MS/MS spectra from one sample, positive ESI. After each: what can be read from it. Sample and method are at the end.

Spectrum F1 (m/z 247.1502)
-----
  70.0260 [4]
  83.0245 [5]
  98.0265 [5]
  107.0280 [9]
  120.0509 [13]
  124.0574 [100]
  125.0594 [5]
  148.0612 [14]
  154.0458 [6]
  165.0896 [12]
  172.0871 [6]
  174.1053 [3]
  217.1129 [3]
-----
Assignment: Not annotated. Eluted at 6.5 min.

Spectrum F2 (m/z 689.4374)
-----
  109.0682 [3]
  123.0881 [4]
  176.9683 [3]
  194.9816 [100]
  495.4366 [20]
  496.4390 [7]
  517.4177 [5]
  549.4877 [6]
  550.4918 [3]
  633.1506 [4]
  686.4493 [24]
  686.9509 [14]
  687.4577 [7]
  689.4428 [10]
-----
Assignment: Best ion formula, uncertain: C34H67NaO10P+. Eluted at 6.6 min.

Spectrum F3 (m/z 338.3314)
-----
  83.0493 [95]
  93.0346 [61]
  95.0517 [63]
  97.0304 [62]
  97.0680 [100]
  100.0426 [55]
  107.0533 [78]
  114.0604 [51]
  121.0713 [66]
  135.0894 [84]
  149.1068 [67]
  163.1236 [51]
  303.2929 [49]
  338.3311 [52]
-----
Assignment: Losses from the precursor: H2O + NH3 to 303.2929. Fragments with one fitting formula: 83.0493 C5H7O+. Eluted at 6.8 min.

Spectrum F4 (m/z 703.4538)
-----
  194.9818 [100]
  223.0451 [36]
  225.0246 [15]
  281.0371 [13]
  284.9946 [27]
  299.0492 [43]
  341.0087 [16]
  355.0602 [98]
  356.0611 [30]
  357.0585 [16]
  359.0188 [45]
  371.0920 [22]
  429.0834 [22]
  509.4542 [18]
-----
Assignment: Best ion formula, uncertain: C35H69NaO10P+. Another ion of the same compound would help confirm this. Eluted at 6.9 min.

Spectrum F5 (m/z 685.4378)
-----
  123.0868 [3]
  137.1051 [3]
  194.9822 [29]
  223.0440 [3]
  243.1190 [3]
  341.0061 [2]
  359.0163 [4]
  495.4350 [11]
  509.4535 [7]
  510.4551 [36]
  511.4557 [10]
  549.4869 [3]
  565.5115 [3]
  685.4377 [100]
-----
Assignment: The ion is C42H63NaO4P+. Another ion of the same compound would help confirm this. Eluted at 7.0 min.

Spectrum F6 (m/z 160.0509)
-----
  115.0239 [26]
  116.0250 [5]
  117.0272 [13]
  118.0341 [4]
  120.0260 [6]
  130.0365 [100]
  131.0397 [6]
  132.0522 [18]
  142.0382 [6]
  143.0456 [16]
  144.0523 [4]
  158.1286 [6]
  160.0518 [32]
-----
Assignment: Unassigned. Eluted at 7.1 min.

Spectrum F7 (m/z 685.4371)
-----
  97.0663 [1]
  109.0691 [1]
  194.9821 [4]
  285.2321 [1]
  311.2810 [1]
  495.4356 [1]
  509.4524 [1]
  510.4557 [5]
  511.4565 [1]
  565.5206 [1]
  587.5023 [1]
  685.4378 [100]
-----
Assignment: Best ion formula, uncertain: C37H67O7P2+. A better scan would help confirm this. Confidence 0.87. Eluted at 7.4 min.
Annotated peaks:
m/z 194.9821 CH9O7P2+
m/z 685.4378 C37H67O7P2+ (precursor)

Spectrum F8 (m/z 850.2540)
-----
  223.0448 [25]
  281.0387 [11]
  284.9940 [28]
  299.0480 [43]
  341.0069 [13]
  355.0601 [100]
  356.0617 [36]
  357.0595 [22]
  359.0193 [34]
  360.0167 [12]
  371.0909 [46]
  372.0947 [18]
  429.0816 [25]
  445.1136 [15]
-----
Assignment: Best ion formula, uncertain: C42H44NO18+. Another ion of the same compound would help confirm this. Confidence 0.75. Eluted at 7.6 min.
Annotated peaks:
m/z 223.0448 C7H11O8+
m/z 284.9940 C3H9O15+
m/z 357.0595 C18H13O8+
m/z 360.0167 C9H12O15+•
m/z 371.0909 C23H15O5+
m/z 429.0816 C21H17O10+
m/z 445.1136 C22H21O10+

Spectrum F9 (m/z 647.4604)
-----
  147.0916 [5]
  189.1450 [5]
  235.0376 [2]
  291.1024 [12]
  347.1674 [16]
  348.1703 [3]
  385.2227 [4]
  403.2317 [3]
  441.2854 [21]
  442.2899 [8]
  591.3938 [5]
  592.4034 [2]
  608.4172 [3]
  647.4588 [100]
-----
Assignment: The ion is C42H64O3P+. A better scan would help confirm this. Eluted at 7.8 min.

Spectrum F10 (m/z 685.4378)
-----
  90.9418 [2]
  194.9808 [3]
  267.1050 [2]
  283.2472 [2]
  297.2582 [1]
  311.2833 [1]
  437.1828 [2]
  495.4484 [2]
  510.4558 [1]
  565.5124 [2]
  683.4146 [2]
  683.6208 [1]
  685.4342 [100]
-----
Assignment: The ion is C42H63NaO4P+. Another ion of the same compound would help confirm this. Eluted at 8.2 min.

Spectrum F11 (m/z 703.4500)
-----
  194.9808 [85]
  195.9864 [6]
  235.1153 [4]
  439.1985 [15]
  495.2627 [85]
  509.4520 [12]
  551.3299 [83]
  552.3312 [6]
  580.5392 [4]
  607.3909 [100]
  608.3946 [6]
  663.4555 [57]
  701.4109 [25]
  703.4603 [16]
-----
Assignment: Best ion formula, uncertain: C42H65NaO5P+. A better scan would help confirm this. Confidence 0.80. Eluted at 8.5 min.
Annotated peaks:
m/z 194.9808 C6H5NaO4P+
m/z 495.2627 C28H41NaO4P+
m/z 551.3299 C34H48O4P+
m/z 607.3909 C38H56O4P+ loss of C4H9NaO
m/z 663.4555 C42H64O4P+ loss of HNaO

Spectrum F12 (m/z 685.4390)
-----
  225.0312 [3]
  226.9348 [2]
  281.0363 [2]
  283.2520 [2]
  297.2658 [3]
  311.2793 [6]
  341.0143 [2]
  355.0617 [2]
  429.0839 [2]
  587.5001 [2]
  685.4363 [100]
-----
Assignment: Best ion formula, uncertain: C42H63NaO4P+. Another ion of the same compound would help confirm this. Eluted at 8.9 min.

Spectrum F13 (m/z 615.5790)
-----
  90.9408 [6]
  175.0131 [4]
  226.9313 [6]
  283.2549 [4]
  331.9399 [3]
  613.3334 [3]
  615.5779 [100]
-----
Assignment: Likely inorganic or metal-containing ion. A better scan would help confirm this. Confidence 0.78. Eluted at 9.0 min.

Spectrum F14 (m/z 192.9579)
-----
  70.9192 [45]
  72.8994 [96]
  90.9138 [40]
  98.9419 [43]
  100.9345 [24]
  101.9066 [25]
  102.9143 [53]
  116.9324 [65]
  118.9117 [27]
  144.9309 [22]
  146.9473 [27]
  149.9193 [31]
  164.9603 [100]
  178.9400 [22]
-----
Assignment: Likely inorganic or metal-containing ion. Confidence 0.80. Eluted at 9.5 min.

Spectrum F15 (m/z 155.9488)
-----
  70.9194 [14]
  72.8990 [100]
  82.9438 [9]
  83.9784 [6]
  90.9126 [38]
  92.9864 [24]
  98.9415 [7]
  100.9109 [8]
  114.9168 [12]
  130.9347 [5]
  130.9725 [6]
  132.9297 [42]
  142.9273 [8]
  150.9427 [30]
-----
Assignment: Likely inorganic or metal-containing ion. Confidence 0.80. Eluted at 9.5 min.

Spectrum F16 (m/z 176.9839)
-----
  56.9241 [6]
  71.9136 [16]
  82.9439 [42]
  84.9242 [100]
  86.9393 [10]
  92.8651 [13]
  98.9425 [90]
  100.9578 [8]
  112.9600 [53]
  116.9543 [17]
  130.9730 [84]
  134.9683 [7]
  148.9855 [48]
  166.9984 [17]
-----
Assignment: Likely inorganic or metal-containing ion. Confidence 0.80. Eluted at 9.5 min.

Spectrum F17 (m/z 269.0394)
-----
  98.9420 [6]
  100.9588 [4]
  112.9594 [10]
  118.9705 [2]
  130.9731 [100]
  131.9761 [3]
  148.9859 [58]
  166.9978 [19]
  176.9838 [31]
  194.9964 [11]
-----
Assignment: Likely inorganic or metal-containing ion. Confidence 0.80. Eluted at 9.5 min.

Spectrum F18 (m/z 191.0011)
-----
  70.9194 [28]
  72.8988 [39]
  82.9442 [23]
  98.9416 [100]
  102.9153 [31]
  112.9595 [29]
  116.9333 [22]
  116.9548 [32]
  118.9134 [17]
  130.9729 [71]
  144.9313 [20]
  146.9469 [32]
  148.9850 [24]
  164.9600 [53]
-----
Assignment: Likely inorganic or metal-containing ion. Confidence 0.80. Eluted at 9.6 min.

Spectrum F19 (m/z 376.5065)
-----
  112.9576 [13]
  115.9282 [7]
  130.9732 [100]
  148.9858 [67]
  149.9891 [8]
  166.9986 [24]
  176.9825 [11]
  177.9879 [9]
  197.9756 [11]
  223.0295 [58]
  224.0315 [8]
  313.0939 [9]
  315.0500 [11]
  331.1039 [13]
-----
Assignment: Likely inorganic or metal-containing ion. A better scan would help confirm this. Confidence 0.77. Eluted at 9.6 min.

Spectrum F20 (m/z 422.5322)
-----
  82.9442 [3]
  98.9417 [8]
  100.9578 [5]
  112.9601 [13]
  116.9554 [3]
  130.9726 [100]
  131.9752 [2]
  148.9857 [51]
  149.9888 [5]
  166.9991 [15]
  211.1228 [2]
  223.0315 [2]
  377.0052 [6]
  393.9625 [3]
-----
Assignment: Likely inorganic or metal-containing ion. Confidence 0.80. Eluted at 9.7 min.

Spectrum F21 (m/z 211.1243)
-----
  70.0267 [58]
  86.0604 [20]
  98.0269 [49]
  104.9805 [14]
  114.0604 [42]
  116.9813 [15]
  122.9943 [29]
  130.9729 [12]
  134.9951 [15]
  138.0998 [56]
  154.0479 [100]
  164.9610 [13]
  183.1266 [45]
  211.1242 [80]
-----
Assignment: No confident match or formula. Eluted at 9.8 min.

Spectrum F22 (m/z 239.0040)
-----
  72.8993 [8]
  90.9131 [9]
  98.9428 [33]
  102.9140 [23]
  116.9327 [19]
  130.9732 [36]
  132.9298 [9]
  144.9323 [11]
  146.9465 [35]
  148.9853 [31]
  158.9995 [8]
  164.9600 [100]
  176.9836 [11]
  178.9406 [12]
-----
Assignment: Likely inorganic or metal-containing ion. Confidence 0.80. Eluted at 9.9 min.

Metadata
Organism: Staphylococcus sp.
MS platform: impact HD
Sample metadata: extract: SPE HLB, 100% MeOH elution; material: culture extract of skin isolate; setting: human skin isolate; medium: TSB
Title: Human Skin Microbiome Isolates
Keywords: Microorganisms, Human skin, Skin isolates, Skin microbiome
